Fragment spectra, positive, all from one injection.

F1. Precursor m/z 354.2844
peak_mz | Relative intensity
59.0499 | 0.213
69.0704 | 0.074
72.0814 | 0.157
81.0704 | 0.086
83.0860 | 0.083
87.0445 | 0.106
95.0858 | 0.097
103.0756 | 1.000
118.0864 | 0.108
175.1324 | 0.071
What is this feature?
Assigned ions: 103.0756 C5H11O2+, 95.0858 C7H11+, 87.0445 C4H7O2+, 59.0499 C3H7O+. Likely formula C17H36O6 ([M+NH4]+, ion C17H40NO6+). Likely class: Organooxygen compounds. Confidence 0.90. Observed at 4.6 min.
Possible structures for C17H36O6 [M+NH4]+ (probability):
CCCCOCCOCCOCOCCOCCOCCCC: 0.40
none of these: 0.60

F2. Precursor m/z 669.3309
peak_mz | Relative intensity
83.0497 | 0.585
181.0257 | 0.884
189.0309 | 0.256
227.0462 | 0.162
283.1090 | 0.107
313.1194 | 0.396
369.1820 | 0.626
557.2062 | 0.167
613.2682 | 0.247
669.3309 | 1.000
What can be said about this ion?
Peaks explained: 557.2062 C26H39O9P2+, 189.0309 C7H10O4P+, 181.0257 C5H10O5P+, 83.0497 C5H7O+. Likely formula C34H54O9P2 ([M+H]+, ion C34H55O9P2+). Confidence 0.85. Observed at 4.4 min.
Possible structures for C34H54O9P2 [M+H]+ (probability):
COP(=O)(OCC1(CO)COP(=O)(Oc2ccc(C(C)(C)C)cc2C(C)(C)C)OC1)Oc1ccc(C(C)(C)C)cc1C(C)(C)C (in silico): 0.19
none of these: 0.81

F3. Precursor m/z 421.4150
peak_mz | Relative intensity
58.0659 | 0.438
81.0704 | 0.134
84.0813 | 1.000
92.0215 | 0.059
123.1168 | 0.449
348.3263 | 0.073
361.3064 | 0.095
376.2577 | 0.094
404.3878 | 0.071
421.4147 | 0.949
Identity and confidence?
Fragment formulas: 123.1168 C9H15+, 84.0813 C5H10N+, 81.0704 C6H9+, 58.0659 C3H8N+. Likely formula C27H52N2O ([M+H]+, ion C27H53N2O+). Confidence 0.87. Observed at 4.5 min.
Possible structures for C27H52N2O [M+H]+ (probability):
CCCCCCCCC=CCCCCCCCC(=O)NC1CC(C)(C)NC(C)(C)C1 (in silico): 0.21
none of these: 0.79

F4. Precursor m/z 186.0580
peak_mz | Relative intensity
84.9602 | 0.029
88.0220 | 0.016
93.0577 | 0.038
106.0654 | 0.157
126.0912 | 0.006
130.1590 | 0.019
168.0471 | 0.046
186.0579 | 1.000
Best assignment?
Assigned ions: 106.0654 C7H8N+, 88.0220 C3H6NS+. Tentative composition C8H12NO2S+. Confidence 0.62. Observed at 4.5 min.

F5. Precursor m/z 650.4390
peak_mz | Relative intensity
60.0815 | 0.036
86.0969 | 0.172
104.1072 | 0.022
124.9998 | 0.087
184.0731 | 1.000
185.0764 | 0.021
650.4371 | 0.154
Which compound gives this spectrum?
Fragment formulas: 184.0731 C5H15NO4P+, 124.9998 C2H6O4P+, 86.0969 C5H12N+. Likely the lipid PC 25:1;O (C33H65NO9P, [M]+). Confidence 0.70. Observed at 4.5 min.

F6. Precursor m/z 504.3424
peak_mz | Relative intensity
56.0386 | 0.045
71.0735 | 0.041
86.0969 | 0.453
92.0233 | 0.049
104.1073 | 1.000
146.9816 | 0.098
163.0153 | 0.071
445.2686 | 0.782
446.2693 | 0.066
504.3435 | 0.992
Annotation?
Peaks explained: 445.2686 C21H43NaO6P+, 146.9816 C2H5NaO4P+, 104.1073 C5H14NO+, 86.0969 C5H12N+. Tentatively the lipid LPC O-16:0 (C24H52NO6P, [M+Na]+). Confidence 0.63. Observed at 4.4 min.

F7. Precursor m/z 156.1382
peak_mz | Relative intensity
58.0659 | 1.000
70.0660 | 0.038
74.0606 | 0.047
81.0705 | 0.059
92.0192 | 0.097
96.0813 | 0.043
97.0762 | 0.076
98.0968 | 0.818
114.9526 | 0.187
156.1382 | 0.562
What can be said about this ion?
Peaks explained: 98.0968 C6H12N+, 58.0659 C3H8N+. Tentatively Triacetonamine, CC1(C)CC(=O)CC(C)(C)N1 (C9H17NO, [M+H]+). Confidence 0.66. Observed at 4.6 min.
Possible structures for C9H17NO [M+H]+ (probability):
Triacetonamine, CC1(C)CC(=O)CC(C)(C)N1: 0.66
none of these: 0.34

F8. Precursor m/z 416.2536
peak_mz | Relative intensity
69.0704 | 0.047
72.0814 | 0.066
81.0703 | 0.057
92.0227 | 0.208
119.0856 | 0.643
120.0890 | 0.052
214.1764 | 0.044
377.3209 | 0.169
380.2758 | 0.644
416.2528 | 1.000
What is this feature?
By mass alone: 119.0856 C9H11+, 81.0703 C6H9+, 72.0814 C4H10N+, 69.0704 C5H9+. Observed at 4.6 min.

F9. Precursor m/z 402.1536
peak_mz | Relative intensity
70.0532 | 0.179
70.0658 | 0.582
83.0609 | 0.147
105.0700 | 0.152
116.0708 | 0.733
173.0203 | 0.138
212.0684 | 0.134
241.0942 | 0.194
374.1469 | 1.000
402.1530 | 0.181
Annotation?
By mass alone: 116.0708 C5H10NO2+, 105.0700 C8H9+, 83.0609 C4H7N2+, 70.0658 C4H8N+. Observed at 4.5 min.

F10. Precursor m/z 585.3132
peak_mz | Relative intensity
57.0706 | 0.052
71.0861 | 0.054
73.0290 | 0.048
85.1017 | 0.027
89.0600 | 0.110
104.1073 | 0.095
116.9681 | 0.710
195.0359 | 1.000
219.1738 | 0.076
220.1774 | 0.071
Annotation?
By mass alone: 104.1073 C5H14NO+, 89.0600 C4H9O2+, 71.0861 C5H11+. Observed at 4.4 min.

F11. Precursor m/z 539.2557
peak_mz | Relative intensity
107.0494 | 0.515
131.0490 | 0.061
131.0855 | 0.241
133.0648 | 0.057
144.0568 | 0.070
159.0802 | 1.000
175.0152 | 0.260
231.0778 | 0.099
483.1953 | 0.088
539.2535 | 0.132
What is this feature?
By mass alone: 131.0855 C10H11+, 131.0490 C9H7O+, 107.0494 C7H7O+. Observed at 4.7 min.

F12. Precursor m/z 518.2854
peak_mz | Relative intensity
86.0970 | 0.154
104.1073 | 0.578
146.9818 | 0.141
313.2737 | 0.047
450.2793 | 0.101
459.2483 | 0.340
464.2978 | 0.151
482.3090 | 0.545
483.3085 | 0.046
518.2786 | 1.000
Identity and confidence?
By mass alone: 104.1073 C5H14NO+, 86.0970 C5H12N+. Observed at 4.7 min.

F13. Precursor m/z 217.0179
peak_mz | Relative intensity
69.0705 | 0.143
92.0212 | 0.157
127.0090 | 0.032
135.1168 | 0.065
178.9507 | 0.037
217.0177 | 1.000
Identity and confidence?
Unassigned. Observed at 4.7 min.

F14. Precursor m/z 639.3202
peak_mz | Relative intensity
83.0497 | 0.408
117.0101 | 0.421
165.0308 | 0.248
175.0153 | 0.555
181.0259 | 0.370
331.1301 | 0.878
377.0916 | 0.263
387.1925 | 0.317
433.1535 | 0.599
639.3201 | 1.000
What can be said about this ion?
By mass alone: 83.0497 C5H7O+. Observed at 4.4 min.

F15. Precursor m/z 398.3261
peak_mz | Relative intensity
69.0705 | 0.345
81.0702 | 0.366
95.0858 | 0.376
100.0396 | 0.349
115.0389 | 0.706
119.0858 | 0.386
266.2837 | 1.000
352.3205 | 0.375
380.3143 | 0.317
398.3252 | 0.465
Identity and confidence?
Main product ions: 119.0858 C9H11+, 115.0389 C5H7O3+, 100.0396 C4H6NO2+, 95.0858 C7H11+, 81.0702 C6H9+, 69.0705 C5H9+. Ion formula C23H44NO4+; adduct and structure open. Confidence 0.92. Observed at 4.5 min.

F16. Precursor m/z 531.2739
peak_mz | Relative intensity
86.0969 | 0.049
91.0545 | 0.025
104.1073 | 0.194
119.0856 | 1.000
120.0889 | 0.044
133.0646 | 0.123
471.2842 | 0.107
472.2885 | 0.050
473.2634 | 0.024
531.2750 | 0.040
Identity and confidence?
Ranked ion formulas (unconfirmed): C25H43N2O8S+ 0.11. By mass alone: 133.0646 C9H9O+, 119.0856 C9H11+, 104.1073 C5H14NO+. Observed at 4.5 min.

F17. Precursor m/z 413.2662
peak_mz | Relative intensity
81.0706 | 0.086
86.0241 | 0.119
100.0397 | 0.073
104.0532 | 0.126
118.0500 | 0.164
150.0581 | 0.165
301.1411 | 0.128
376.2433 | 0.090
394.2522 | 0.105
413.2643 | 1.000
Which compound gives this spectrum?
By mass alone: 118.0500 C4H8NO3+, 100.0397 C4H6NO2+, 86.0241 C3H4NO2+, 81.0706 C6H9+. Observed at 4.4 min.

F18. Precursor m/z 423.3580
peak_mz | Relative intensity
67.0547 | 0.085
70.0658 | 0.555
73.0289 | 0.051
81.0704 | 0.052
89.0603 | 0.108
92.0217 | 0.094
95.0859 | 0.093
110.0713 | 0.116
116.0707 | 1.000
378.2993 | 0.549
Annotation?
Fragment formulas: 116.0707 C5H10NO2+, 70.0658 C4H8N+. Likely formula C25H43NO3 ([M+NH4]+, ion C25H47N2O3+). Likely class: Carboxylic acids and derivatives. Confidence 0.87. Observed at 4.6 min.

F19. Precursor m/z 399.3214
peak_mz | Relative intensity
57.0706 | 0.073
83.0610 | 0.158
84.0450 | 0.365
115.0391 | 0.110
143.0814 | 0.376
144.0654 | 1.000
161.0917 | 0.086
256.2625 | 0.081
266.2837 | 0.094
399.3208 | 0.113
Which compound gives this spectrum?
Fragment formulas: 161.0917 C6H13N2O3+, 144.0654 C6H10NO3+, 143.0814 C6H11N2O2+, 115.0391 C5H7O3+, 84.0450 C4H6NO+, 83.0610 C4H7N2+. Likely methyl (2S)-5-amino-2-(hexadecanoylamino)-5-oxopentanoate, CCCCCCCCCCCCCCCC(=O)NC(CCC(N)=O)C(=O)OC or a close isomer (C22H42N2O4, [M+H]+). Likely class: Carboxylic acids and derivatives. Confidence 0.75. Observed at 4.5 min.
Possible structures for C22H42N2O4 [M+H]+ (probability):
methyl (2S)-5-amino-2-(hexadecanoylamino)-5-oxopentanoate, CCCCCCCCCCCCCCCC(=O)NC(CCC(N)=O)C(=O)OC: 0.75
none of these: 0.25

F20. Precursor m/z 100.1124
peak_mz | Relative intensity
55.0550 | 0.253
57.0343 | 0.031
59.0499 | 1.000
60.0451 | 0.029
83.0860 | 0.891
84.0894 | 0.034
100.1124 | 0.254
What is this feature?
Peaks explained: 83.0860 C6H11+, 55.0550 C4H7+. Ion formula C6H14N+; adduct and structure open. Confidence 0.97. Observed at 4.6 min.

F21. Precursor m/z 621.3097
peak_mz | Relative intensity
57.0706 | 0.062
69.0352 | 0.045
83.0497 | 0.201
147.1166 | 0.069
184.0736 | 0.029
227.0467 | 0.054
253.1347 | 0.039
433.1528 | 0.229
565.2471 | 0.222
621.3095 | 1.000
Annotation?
Main product ions: 147.1166 C11H15+, 83.0497 C5H7O+. Tentative composition C33H51O7P2+. Observed at 4.6 min.

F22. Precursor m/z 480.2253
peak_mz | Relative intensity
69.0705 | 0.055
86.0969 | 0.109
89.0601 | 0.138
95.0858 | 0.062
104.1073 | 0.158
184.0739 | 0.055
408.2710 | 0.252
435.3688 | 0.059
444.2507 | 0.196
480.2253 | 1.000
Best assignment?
Precursor loses HCl to 444.2507. By mass alone: 104.1073 C5H14NO+, 95.0858 C7H11+, 89.0601 C4H9O2+, 86.0969 C5H12N+, 69.0705 C5H9+. Observed at 4.7 min.

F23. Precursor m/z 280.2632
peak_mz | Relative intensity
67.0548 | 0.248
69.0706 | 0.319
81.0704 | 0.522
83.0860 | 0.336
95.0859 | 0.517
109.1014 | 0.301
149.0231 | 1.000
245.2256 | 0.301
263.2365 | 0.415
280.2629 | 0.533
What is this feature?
Ion formula C18H34NO+; adduct and structure open. Confidence 0.96. Observed at 4.5 min.

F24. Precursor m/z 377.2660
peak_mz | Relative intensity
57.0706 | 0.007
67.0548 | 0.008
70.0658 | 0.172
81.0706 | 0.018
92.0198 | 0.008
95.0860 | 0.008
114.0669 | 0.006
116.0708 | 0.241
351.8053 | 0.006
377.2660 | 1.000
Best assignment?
Main product ions: 116.0708 C5H10NO2+, 81.0706 C6H9+, 70.0658 C4H8N+. Tentative composition C18H37N2O6+. Confidence 0.58. Observed at 4.7 min.

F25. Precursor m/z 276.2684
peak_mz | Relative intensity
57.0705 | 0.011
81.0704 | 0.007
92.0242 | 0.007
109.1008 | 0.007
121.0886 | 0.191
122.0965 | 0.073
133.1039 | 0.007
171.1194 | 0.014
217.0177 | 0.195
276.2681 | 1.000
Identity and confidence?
Assigned ions: 122.0965 C8H12N+, 57.0705 C4H9+. Tentative composition C19H34N+. Confidence 0.87. Observed at 4.6 min.

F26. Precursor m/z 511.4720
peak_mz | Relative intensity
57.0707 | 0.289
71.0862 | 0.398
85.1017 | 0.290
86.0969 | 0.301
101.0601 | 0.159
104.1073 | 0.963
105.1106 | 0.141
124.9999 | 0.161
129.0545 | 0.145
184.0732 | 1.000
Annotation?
By mass alone: 129.0545 C6H9O3+, 104.1073 C5H14NO+, 101.0601 C5H9O2+, 86.0969 C5H12N+, 85.1017 C6H13+, 71.0862 C5H11+. Observed at 4.6 min.

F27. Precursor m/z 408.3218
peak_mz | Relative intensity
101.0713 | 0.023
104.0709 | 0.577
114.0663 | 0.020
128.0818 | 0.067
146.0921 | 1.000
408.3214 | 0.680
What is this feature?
Fragment formulas: 146.0921 C5H12N3O2+, 128.0818 C5H10N3O+, 104.0709 C4H10NO2+. Likely formula C23H41N3O3 ([M+H]+, ion C23H42N3O3+). Confidence 0.86. Observed at 4.4 min.
Possible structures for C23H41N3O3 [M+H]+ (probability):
CCCCCC=CCC=CCCCCCCCC(=O)NC(=N)N(C)CC(=O)OC (in silico): 0.20
none of these: 0.80

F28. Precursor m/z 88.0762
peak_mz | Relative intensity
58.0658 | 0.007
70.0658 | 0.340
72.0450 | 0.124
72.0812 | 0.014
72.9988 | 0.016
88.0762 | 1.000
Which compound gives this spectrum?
Assigned ions: 72.0450 C3H6NO+, 70.0658 C4H8N+. Likely formula C4H9NO ([M+H]+, ion C4H10NO+). Confidence 0.83. Observed at 4.7 min.

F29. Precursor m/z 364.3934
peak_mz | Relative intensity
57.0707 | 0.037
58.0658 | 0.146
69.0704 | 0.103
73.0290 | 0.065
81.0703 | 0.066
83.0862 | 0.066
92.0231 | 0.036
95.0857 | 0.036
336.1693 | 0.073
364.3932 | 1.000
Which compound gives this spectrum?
By mass alone: 95.0857 C7H11+, 83.0862 C6H11+, 81.0703 C6H9+, 73.0290 C3H5O2+, 69.0704 C5H9+, 58.0658 C3H8N+. Observed at 4.6 min.

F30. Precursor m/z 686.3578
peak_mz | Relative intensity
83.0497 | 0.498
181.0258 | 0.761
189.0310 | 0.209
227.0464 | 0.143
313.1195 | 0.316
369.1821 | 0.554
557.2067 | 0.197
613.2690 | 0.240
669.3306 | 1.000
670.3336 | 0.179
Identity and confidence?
Fragments: 613.2690 C30H47O9P2+, 557.2067 C26H39O9P2+, 227.0464 C10H12O4P+, 189.0310 C7H10O4P+, 181.0258 C5H10O5P+, 83.0497 C5H7O+. Likely formula C34H54O9P2 ([M+NH4]+, ion C34H58NO9P2+). Confidence 0.80. Observed at 4.4 min.

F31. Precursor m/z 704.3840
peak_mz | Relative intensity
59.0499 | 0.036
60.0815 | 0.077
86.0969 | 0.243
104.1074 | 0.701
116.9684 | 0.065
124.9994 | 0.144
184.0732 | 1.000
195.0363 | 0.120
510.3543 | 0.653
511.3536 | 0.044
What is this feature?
By mass alone: 104.1074 C5H14NO+, 86.0969 C5H12N+. Observed at 4.5 min.

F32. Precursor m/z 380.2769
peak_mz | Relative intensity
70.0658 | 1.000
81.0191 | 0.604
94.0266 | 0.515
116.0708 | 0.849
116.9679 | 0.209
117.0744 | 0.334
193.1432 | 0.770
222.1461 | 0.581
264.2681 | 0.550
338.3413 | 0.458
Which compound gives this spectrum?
By mass alone: 116.0708 C5H10NO2+, 70.0658 C4H8N+. Observed at 4.7 min.

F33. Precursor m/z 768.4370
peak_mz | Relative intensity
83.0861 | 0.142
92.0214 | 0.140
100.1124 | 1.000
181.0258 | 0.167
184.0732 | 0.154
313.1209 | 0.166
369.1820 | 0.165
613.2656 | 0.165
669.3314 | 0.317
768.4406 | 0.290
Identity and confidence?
By mass alone: 100.1124 C6H14N+, 83.0861 C6H11+. Observed at 4.5 min.

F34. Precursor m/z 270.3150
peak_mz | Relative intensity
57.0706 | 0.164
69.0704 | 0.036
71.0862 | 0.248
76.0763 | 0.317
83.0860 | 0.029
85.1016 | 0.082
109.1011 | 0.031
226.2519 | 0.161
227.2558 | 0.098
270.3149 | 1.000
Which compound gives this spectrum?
Ion formula C18H40N+; adduct and structure open. Observed at 4.6 min.

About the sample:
Sample origin: Homo sapiens
Instrument: Q-Exactive MS
Study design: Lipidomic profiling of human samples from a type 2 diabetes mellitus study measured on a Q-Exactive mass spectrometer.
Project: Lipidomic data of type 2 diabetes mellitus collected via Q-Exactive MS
Tags: metabolomics
